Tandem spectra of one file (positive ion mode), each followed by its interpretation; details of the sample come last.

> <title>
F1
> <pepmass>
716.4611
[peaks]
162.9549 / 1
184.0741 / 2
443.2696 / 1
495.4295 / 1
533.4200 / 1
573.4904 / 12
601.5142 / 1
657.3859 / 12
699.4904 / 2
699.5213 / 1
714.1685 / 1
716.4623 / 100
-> Precursor loses C3H9N to 657.3859. Formula candidates: C36H72KNO8P+ (score 0.34, explains 80%). RT = 5.4 min

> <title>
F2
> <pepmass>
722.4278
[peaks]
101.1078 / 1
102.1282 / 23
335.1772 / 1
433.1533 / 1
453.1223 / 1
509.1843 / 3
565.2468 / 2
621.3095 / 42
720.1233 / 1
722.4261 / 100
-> Low-mass fragments fit 102.1282 C6H16N+. Formula candidates: C35H64NO14+ (score 0.09, explains 90%). RT = 4.8 min

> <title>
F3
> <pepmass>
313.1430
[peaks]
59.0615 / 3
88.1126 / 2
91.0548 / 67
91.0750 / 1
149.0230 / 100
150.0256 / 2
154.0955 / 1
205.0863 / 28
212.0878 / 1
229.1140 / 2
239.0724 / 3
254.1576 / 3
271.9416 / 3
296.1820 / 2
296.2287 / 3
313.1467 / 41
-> Likely Benzyl butyl phthalate, CCCCOC(=O)c1ccccc1C(=O)OCc1ccccc1 or a close isomer (C19H20O4, [M+H]+). Likely class: Benzene and substituted derivatives. RT = 5.0 min.
Peak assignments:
m/z 91.0548 C7H7+
m/z 149.0230 C8H5O3+
m/z 205.0863 C12H13O3+
m/z 313.1467 C19H21O4+ precursor
Possible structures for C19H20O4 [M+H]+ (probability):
Benzyl butyl phthalate, CCCCOC(=O)c1ccccc1C(=O)OCc1ccccc1 (0.72)
something else (0.28)

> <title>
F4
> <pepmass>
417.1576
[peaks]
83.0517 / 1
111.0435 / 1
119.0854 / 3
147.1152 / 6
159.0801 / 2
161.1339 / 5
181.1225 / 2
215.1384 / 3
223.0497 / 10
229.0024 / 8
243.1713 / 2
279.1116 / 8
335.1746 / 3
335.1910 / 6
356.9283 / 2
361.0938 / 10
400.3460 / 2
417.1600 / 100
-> [M+H]+ of C19H30O6P2, probably CC(C)(C)c1ccc(OP2OCC3(COP(O)OC3)CO2)c(C(C)(C)C)c1. RT = 5.4 min.
Peak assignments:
m/z 111.0435 C6H7O2+
m/z 119.0854 C9H11+
m/z 159.0801 C11H11O+
m/z 181.1225 C11H17O2+
m/z 223.0497 C4H17O6P2+
m/z 229.0024 C5H11O6P2+ from *OP1OCC2(COP(O)OC2)CO1
m/z 279.1116 C8H25O6P2+
m/z 335.1746 C19H28O3P+ (H3O3P lost)
m/z 361.0938 C15H23O6P2+ (C4H8 lost)
m/z 417.1600 C19H31O6P2+ precursor
Possible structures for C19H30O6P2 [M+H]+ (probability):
CC(C)(C)c1ccc(OP2OCC3(COP(O)OC3)CO2)c(C(C)(C)C)c1 (0.74)
something else (0.26)

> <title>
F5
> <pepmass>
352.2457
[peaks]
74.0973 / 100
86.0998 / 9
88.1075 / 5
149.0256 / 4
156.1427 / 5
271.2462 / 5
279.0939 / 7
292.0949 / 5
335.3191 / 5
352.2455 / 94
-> Ion formula C20H34NO4+; adduct and structure open. This scan alone may not settle the call. RT = 5.1 min.
Peak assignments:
m/z 74.0973 C4H12N+
m/z 352.2455 C20H34NO4+ precursor

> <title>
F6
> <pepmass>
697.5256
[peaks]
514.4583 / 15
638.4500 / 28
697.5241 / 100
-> Probably SM 32:1;O2, C37H75N2O6P, as [M+Na]+. RT = 5.2 min.
Peak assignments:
m/z 638.4500 C34H66NNaO6P+ (C3H9N lost)
m/z 697.5241 C37H75N2NaO6P+ precursor

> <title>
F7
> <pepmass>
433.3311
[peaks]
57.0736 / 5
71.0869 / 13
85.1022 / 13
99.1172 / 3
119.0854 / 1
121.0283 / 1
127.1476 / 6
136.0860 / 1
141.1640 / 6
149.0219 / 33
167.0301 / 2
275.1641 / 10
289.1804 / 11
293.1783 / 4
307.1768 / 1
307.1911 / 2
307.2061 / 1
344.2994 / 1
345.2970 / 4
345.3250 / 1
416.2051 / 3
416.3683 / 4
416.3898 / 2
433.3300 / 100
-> Ion formula C27H45O4+; adduct and structure open. This scan alone may not settle the call. RT = 5.1 min

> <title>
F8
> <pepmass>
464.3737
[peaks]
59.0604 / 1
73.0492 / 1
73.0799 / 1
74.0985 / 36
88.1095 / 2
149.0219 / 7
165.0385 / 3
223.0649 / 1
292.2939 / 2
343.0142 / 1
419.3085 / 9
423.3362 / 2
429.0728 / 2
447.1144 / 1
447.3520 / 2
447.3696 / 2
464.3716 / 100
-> Tentative composition C28H50NO4+. This scan alone may not settle the call. RT = 5.1 min

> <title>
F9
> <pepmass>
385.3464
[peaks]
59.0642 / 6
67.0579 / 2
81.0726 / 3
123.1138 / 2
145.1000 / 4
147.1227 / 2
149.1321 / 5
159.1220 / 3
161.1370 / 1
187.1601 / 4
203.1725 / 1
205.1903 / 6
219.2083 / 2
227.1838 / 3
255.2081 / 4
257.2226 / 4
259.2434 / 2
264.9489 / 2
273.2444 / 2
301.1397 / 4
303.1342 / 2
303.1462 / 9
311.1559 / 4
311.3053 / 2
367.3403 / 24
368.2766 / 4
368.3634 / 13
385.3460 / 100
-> Likely formula C27H44O ([M+H]+, ion C27H45O+). RT = 5.3 min

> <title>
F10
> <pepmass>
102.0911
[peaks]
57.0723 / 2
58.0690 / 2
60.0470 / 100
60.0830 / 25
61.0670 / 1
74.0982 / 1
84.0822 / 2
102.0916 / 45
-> Tentative composition C5H12NO+. RT = 5.3 min

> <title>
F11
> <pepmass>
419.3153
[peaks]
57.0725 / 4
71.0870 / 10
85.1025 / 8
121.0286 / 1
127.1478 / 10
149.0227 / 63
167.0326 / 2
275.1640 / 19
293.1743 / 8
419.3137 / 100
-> Likely Diisononyl phthalate, CC(C)CCCCCCOC(=O)c1ccccc1C(=O)OCCCCCCC(C)C or a close isomer (C26H42O4, [M+H]+). RT = 4.9 min.
Peak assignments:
m/z 127.1478 C9H19+
m/z 149.0227 C8H5O3+
m/z 275.1640 C17H23O3+
m/z 293.1743 C17H25O4+
m/z 419.3137 C26H43O4+ precursor
Possible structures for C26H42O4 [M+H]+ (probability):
Diisononyl phthalate, CC(C)CCCCCCOC(=O)c1ccccc1C(=O)OCCCCCCC(C)C (0.76)
Bis(3,5,5-trimethylhexyl) phthalate, CC(CCOC(=O)c1ccccc1C(=O)OCCC(C)CC(C)(C)C)CC(C)(C)C (0.08)
something else (0.16)

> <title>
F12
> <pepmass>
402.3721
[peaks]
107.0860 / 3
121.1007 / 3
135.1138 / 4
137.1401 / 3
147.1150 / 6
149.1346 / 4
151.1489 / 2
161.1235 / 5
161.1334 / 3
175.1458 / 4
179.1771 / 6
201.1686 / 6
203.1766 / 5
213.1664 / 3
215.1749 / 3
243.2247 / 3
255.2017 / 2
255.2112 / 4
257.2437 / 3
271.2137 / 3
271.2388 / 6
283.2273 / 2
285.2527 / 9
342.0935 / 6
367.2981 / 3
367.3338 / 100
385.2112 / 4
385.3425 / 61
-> Ion formula C27H48NO+; adduct and structure open. Likely class: Steroids and steroid derivatives. This scan alone may not settle the call. RT = 5.3 min.
Peak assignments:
m/z 367.3338 C27H43+ (H2O + NH3 lost)

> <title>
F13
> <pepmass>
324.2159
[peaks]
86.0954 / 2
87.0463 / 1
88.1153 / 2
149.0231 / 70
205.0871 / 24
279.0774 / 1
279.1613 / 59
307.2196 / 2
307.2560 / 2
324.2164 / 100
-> Ion formula C18H30NO4+; adduct and structure open. This scan alone may not settle the call. RT = 5.0 min

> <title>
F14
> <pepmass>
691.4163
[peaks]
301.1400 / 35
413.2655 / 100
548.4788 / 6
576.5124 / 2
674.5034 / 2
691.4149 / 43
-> Tentative composition C40H60NaO8+. RT = 5.2 min.
Peak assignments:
m/z 301.1400 C16H22NaO4+
m/z 691.4149 C40H60NaO8+ precursor

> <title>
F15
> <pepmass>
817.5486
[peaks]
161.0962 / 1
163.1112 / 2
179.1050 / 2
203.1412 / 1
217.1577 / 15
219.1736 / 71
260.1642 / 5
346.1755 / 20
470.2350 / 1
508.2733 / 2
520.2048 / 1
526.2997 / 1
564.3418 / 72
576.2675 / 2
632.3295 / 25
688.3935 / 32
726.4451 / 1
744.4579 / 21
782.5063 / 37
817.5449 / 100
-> Likely formula C48H69N3O7 ([M+NH4]+, ion C48H73N4O7+). Likely class: Benzene and substituted derivatives. RT = 5.3 min.
Peak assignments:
m/z 217.1577 C15H21O+
m/z 219.1736 C15H23O+
m/z 260.1642 C16H22NO2+
m/z 346.1755 C18H24N3O4+
m/z 564.3418 C33H46N3O5+
m/z 632.3295 C36H46N3O7+
m/z 688.3935 C40H54N3O7+
m/z 744.4579 C44H62N3O7+ (C4H11N lost)
m/z 782.5063 C48H68N3O6+ (H2O + NH3 lost)
m/z 817.5449 C48H73N4O7+ precursor
Possible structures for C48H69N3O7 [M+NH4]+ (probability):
CC(C)(C)c1cc(Cn2c(=O)n(Cc3cc(C(C)(C)C)c(O)c(C(C)(C)C)c3)c(=O)n(C(O)c3cc(C(C)(C)C)c(O)c(C(C)(C)C)c3)c2=O)cc(C(C)(C)C)c1O (in silico) (0.12)
CC(C)(C)c1cc(Cn2c(=O)n(Cc3cc(C(C)(C)C)c(O)c(C(C)(C)C)c3)c(=O)n(Cc3cc(C(C)(C)C)c(O)c(C(C)(C)CO)c3)c2=O)cc(C(C)(C)C)c1O (in silico) (0.04)
something else (0.84)

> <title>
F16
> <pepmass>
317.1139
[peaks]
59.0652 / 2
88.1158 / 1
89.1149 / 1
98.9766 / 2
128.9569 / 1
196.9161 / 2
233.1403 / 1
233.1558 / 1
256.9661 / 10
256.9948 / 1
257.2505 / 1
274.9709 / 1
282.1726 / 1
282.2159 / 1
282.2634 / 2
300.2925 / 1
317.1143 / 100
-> Tentative composition C16H22KO4+. Another ion of the same compound would help confirm this. RT = 5.2 min

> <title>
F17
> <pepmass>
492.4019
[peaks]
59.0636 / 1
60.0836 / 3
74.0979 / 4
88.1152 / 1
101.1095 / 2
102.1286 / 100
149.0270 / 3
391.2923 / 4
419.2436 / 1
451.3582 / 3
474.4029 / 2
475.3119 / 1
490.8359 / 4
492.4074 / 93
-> Tentative composition C30H54NO4+. This scan alone may not settle the call. RT = 5.0 min.
Peak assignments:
m/z 102.1286 C6H16N+
m/z 492.4074 C30H54NO4+ precursor

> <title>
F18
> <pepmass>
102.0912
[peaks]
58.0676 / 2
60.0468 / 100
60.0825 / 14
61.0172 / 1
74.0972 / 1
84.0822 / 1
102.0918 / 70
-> Tentative composition C5H12NO+. RT = 5.0 min

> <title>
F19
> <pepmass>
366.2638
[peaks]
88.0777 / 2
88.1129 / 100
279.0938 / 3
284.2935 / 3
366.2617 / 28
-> Tentative composition C21H36NO4+. This scan alone may not settle the call. RT = 5.1 min.
Peak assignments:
m/z 88.1129 C5H14N+
m/z 366.2617 C21H36NO4+ precursor

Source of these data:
Sample origin: Mus musculus
Study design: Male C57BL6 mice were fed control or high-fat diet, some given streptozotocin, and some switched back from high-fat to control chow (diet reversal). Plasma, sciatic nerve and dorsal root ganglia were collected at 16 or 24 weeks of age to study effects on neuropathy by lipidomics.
Sample metadata: treatment: control diet; time: 16 weeks of age; strain: C57BL/6; material: sciatic nerve
Data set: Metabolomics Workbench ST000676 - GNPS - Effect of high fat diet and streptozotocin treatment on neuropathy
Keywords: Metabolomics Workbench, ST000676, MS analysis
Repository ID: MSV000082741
